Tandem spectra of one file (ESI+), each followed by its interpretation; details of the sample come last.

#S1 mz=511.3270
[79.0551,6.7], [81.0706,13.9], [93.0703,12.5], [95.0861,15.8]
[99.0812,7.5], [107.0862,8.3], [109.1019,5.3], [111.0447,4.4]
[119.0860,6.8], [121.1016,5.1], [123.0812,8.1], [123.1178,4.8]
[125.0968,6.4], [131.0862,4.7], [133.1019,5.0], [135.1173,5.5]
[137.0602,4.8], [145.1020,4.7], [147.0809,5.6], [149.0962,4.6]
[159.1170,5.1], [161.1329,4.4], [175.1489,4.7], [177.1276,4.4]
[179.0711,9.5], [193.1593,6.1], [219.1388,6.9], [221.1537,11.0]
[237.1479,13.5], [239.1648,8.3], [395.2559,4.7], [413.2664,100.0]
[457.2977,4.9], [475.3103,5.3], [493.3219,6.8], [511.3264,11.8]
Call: By mass alone: 159.1170 C12H15+, 125.0968 C8H13O+, 123.0812 C8H11O+, 119.0860 C9H11+, 109.1019 C8H13+, 107.0862 C8H11+, 99.0812 C6H11O+, 95.0861 C7H11+, 93.0703 C7H9+, 81.0706 C6H9+. Formula: undetermined. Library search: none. RT 316 s.

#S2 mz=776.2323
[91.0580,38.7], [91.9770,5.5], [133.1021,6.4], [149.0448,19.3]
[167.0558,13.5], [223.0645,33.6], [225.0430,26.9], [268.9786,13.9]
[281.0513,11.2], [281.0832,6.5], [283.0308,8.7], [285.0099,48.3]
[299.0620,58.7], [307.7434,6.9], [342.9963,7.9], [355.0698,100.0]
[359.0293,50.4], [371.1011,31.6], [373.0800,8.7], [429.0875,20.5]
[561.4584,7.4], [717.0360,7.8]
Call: By mass alone: 149.0448 C5H9O5+. Formula: undetermined. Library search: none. RT 539 s.

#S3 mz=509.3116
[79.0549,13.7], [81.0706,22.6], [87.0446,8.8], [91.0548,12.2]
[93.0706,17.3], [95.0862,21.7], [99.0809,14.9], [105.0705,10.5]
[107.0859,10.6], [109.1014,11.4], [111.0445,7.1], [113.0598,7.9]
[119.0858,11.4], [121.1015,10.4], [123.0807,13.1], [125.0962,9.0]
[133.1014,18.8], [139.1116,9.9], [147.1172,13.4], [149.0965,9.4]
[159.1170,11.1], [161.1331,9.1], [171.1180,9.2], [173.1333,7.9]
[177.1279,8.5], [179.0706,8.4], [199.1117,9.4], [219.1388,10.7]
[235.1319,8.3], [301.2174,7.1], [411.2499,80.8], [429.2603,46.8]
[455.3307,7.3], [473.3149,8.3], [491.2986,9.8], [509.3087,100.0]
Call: By mass alone: 173.1333 C13H17+, 161.1331 C12H17+, 159.1170 C12H15+, 149.0965 C10H13O+, 125.0962 C8H13O+, 123.0807 C8H11O+, 119.0858 C9H11+, 113.0598 C6H9O2+, 111.0445 C6H7O2+, 109.1014 C8H13+, 107.0859 C8H11+, 105.0705 C8H9+, 99.0809 C6H11O+, 95.0862 C7H11+, 93.0706 C7H9+, 91.0548 C7H7+, 87.0446 C4H7O2+, 81.0706 C6H9+, 79.0549 C6H7+. Formula: undetermined. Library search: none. RT 311 s.

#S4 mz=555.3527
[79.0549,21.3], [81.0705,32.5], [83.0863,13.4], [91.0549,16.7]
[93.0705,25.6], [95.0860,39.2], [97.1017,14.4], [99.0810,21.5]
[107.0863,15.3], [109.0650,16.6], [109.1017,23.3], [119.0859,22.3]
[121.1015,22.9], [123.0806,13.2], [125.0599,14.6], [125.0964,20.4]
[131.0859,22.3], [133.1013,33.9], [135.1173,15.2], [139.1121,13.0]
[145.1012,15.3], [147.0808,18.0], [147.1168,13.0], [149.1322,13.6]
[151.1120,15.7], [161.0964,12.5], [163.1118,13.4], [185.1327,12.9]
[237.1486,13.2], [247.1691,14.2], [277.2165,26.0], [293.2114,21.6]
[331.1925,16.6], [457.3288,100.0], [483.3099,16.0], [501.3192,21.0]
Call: By mass alone: 163.1118 C11H15O+, 151.1120 C10H15O+, 145.1012 C11H13+, 139.1121 C9H15O+, 131.0859 C10H11+, 125.0964 C8H13O+, 125.0599 C7H9O2+, 123.0806 C8H11O+, 119.0859 C9H11+, 109.1017 C8H13+, 109.0650 C7H9O+, 107.0863 C8H11+, 99.0810 C6H11O+, 97.1017 C7H13+, 95.0860 C7H11+, 93.0705 C7H9+, 91.0549 C7H7+, 83.0863 C6H11+, 81.0705 C6H9+, 79.0549 C6H7+. Formula: undetermined. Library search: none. RT 321 s.

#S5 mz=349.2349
[81.0704,1.9] [C6H9+], [85.1016,3.2] [C6H13+], [88.0953,1.3], [89.0603,20.1]
[95.0861,2.4] [C7H11+], [121.1019,1.7], [133.0859,10.2], [195.1229,4.7]
[209.1148,2.3] [C10H18NaO3+ (loss of C9H16O)], [308.1584,1.9], [331.2631,2.8], [349.2349,100.0] [C19H34NaO4+ (precursor)]
Call: Ion formula probably C19H34NaO4+. RT 386 s.

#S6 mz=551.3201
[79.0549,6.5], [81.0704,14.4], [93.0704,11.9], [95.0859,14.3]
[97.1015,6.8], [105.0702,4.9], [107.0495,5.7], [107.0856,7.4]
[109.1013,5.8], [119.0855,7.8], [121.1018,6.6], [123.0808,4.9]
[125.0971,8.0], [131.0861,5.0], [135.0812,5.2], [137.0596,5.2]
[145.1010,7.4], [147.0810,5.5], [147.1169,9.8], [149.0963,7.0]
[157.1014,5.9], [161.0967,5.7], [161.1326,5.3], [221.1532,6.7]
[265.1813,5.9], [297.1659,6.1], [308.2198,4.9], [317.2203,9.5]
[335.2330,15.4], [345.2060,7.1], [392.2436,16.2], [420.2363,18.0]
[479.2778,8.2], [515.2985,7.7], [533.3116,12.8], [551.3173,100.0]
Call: Neutral losses: H2O to 533.3116. By mass alone: 161.1326 C12H17+, 157.1014 C12H13+, 149.0963 C10H13O+, 135.0812 C9H11O+, 131.0861 C10H11+, 123.0808 C8H11O+, 119.0855 C9H11+, 109.1013 C8H13+, 107.0856 C8H11+, 107.0495 C7H7O+, 105.0702 C8H9+, 97.1015 C7H13+, 95.0859 C7H11+, 93.0704 C7H9+, 81.0704 C6H9+, 79.0549 C6H7+. Formula: undetermined. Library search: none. RT 315 s.

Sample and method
Source: Mus musculus
Mass spectrometer: Q Exactive
Time: day 61
Method: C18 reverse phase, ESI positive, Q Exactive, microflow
Health: healthy
Material: feces
Treatment: iron-supplemented diet (0.6% Fe)
Extract: methanol-water (4:1)
Project: 09182020 Mouse diet study microflow
MassIVE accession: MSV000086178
